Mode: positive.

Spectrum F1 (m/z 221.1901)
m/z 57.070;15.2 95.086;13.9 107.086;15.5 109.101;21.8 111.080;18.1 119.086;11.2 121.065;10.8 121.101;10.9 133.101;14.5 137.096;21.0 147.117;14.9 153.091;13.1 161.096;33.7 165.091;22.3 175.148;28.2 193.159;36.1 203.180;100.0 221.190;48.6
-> Ion C15H25O+, likely [M+H]+ of C15H24O; structure open. It comes off at 17.2 min.
Peak formulas, by exact mass: 57.070: C4H9+; 95.086: C7H11+; 107.086: C8H11+; 109.101: C8H13+; 111.080: C7H11O+; 119.086: C9H11+; 121.065: C8H9O+; 121.101: C9H13+; 133.101: C10H13+ loss of C5H12O; 137.096: C9H13O+ loss of C6H12; 147.117: C11H15+ loss of C4H10O; 175.148: C13H19+ loss of C2H6O; 193.159: C13H21O+ loss of C2H4; 203.180: C15H23+ loss of H2O; 221.190: precursor
Ranked candidates for C15H24O [M+H]+: b-Caryophyllene oxide, C=C1CCC2OC2(C)CCC2C1CC2(C)C: 46%; .alpha.-Cedr-8(15)ene-9-ol, C=C1C(O)CC23CC1C(C)(C)C2CCC3C: 3%; something else: 51%

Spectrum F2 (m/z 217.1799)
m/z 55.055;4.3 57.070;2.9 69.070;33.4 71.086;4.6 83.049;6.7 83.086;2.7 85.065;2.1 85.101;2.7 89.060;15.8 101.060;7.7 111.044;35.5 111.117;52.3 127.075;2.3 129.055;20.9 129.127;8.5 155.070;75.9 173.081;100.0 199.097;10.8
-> Ion C12H25O3+, likely [M+H]+ of C12H24O3; structure open. It comes off at 17.2 min.

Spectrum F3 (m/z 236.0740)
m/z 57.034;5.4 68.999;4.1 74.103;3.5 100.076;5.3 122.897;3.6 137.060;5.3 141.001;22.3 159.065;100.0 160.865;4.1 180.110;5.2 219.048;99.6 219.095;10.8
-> Ion formula C12H14NO2S+; adduct and structure open. Likely class: Benzene and substituted derivatives. A better scan would help confirm this. It comes off at 17.1 min.
Peak formulas, by exact mass: 57.034: C3H5O+; 137.060: C8H9O2+ loss of C4H5NS; 141.001: C6H5O2S+ loss of C6H9N; 219.048: C12H11O2S+ loss of NH3

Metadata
Sample: run type: pooled QC; method: laboratory 24
Title: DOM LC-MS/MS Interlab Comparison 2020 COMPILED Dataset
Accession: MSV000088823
